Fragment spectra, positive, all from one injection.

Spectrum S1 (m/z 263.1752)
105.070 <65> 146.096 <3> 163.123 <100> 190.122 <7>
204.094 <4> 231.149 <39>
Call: Small ions: 163.123 C10H15N2+, 105.070 C8H9+. Observed at 581 s.

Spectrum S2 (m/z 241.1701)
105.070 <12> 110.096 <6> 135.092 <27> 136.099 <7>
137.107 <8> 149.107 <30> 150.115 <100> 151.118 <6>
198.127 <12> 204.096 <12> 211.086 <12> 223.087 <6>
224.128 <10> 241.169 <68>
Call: Small ions: 149.107 C9H13N2+, 137.107 C8H13N2+, 135.092 C8H11N2+, 110.096 C7H12N+, 105.070 C8H9+. Observed at 724 s.

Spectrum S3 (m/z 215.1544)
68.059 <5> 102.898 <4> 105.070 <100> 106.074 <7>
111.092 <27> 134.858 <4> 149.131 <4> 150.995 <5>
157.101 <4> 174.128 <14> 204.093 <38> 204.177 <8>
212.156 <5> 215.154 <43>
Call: Small ions: 174.128 C12H16N+, 111.092 C6H11N2+, 105.070 C8H9+. Observed at 642 s.

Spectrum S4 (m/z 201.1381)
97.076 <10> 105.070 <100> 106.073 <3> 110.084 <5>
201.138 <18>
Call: Small ions: 105.070 C8H9+, 97.076 C5H9N2+. Observed at 665 s.

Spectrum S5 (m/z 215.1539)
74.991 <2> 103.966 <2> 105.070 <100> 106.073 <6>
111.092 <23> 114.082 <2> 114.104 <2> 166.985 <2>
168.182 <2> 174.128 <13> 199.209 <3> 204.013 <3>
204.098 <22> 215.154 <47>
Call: Small ions: 174.128 C12H16N+, 111.092 C6H11N2+, 105.070 C8H9+. Observed at 690 s.

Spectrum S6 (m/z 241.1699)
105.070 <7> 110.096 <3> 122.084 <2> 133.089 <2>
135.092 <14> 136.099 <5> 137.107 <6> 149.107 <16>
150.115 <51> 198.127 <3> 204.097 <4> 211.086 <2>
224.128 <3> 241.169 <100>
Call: Small ions: 149.107 C9H13N2+, 137.107 C8H13N2+, 135.092 C8H11N2+, 110.096 C7H12N+, 105.070 C8H9+. Observed at 720 s.

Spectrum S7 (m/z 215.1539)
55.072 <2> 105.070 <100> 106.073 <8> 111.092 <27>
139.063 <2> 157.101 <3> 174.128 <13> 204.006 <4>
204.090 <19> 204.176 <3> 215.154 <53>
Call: Small ions: 174.128 C12H16N+, 111.092 C6H11N2+, 105.070 C8H9+. Observed at 743 s.

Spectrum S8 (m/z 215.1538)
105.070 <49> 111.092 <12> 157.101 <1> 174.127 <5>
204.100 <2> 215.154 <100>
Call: Small ions: 174.127 C12H16N+, 111.092 C6H11N2+, 105.070 C8H9+. Observed at 706 s.

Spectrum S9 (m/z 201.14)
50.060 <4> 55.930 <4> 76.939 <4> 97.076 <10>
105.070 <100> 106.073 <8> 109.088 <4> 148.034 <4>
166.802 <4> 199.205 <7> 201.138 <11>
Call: Small ions: 105.070 C8H9+, 97.076 C5H9N2+. Observed at 693 s.

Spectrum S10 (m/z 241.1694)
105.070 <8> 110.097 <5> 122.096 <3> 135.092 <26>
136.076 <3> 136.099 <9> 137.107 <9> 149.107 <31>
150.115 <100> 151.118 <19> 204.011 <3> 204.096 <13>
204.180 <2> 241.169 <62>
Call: Small ions: 149.107 C9H13N2+, 137.107 C8H13N2+, 135.092 C8H11N2+, 105.070 C8H9+. Observed at 716 s.

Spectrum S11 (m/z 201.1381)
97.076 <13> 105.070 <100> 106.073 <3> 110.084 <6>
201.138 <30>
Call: Small ions: 105.070 C8H9+, 97.076 C5H9N2+. Observed at 682 s.

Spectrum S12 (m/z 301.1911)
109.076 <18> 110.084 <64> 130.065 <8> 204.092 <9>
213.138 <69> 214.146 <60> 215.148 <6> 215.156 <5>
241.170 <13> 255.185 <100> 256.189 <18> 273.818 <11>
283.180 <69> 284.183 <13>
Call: Small ions: 130.065 C9H8N+, 109.076 C6H9N2+. Observed at 596 s.

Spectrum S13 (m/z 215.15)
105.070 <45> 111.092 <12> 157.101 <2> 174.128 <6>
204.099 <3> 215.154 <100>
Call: Small ions: 111.092 C6H11N2+, 105.070 C8H9+. Observed at 728 s.

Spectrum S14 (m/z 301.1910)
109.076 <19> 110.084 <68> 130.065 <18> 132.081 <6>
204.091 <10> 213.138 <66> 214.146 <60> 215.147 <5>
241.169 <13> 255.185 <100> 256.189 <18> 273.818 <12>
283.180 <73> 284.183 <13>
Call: Small ions: 132.081 C9H10N+, 130.065 C9H8N+, 109.076 C6H9N2+. Commonly read as 130.065 (indole methylene), though other structures fit. Observed at 601 s.

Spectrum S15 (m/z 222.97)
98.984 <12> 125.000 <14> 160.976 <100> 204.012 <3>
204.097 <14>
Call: Reads as calcium adduct ion (CaC8H6NO2Cl+). Observed at 590 s.

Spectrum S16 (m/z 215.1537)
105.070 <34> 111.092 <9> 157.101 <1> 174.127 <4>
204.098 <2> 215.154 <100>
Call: Small ions: 174.127 C12H16N+, 111.092 C6H11N2+, 105.070 C8H9+. Observed at 710 s.

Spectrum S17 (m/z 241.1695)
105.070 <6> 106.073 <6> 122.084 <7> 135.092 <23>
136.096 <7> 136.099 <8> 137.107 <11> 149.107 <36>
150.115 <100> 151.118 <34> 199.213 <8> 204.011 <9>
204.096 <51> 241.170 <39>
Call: Small ions: 149.107 C9H13N2+, 137.107 C8H13N2+, 135.092 C8H11N2+, 105.070 C8H9+. Observed at 721 s.

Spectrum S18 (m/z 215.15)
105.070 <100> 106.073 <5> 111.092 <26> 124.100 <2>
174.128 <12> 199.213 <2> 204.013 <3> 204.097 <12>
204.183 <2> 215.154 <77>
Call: Small ions: 111.092 C6H11N2+, 105.070 C8H9+. Observed at 696 s.

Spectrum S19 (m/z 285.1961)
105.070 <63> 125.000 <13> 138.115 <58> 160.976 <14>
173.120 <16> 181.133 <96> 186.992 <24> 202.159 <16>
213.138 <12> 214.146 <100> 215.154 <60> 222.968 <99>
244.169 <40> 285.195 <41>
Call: Small ions: 105.070 C8H9+. Observed at 611 s.

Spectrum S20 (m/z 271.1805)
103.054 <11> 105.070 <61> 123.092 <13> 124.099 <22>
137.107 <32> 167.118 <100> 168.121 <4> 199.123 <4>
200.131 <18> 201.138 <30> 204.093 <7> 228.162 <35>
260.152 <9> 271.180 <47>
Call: Small ions: 167.118 C9H15N2O+, 137.107 C8H13N2+, 123.092 C7H11N2+, 105.070 C8H9+, 103.054 C8H7+. Observed at 571 s.

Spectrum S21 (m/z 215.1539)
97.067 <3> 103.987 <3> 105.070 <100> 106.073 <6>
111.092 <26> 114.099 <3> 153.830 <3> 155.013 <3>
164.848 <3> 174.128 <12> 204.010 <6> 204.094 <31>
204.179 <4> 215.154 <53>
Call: Small ions: 174.128 C12H16N+, 111.092 C6H11N2+, 105.070 C8H9+. Observed at 652 s.

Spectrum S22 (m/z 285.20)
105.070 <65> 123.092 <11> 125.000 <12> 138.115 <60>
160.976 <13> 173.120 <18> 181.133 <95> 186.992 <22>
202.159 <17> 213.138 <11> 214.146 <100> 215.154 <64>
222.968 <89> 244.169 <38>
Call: Small ions: 123.092 C7H11N2+. Observed at 599 s.

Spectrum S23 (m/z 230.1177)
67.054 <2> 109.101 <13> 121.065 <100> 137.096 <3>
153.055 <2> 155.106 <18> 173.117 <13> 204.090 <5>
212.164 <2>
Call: Small ions: 121.065 C8H9O+, 109.101 C8H13+. Observed at 734 s.

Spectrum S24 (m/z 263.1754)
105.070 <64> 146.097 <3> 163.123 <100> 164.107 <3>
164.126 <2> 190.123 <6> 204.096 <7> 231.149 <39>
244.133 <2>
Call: Small ions: 163.123 C10H15N2+, 105.070 C8H9+. Observed at 584 s.

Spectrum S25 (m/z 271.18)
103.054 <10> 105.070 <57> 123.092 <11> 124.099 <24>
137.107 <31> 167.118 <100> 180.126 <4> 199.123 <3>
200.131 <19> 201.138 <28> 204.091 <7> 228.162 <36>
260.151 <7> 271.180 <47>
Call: Small ions: 167.118 C9H15N2O+, 137.107 C8H13N2+, 123.092 C7H11N2+, 105.070 C8H9+, 103.054 C8H7+. Observed at 567 s.

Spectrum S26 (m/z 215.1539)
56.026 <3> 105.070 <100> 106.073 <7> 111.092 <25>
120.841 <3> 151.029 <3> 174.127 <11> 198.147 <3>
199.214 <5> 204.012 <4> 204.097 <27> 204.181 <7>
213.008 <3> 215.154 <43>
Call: Small ions: 174.127 C12H16N+, 111.092 C6H11N2+, 105.070 C8H9+. Observed at 660 s.

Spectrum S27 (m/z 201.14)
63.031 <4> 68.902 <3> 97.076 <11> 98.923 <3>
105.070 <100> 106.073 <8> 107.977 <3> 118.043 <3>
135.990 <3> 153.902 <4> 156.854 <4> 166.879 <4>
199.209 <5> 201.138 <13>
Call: Small ions: 105.070 C8H9+, 97.076 C5H9N2+. Observed at 687 s.

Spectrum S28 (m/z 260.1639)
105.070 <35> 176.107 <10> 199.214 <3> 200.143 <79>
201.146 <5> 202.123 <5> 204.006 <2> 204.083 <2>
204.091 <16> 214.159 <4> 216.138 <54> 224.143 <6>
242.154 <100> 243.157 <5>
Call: Small ions: 105.070 C8H9+. Observed at 614 s.

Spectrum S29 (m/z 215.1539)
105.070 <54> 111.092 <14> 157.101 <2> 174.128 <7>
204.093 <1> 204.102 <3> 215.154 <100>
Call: Small ions: 174.128 C12H16N+, 111.092 C6H11N2+, 105.070 C8H9+. Observed at 701 s.

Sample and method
Study organism: Bacteria
MS platform: LTQ Orbitrap
Method: LTQ Orbitrap positive mode
Medium: ISP-2 broth with sea salt
Material: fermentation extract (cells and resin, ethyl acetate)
Strain: isolate KP121
Data set: Using molecular networking for microbial secondary metabolite bioprocessing
Accession: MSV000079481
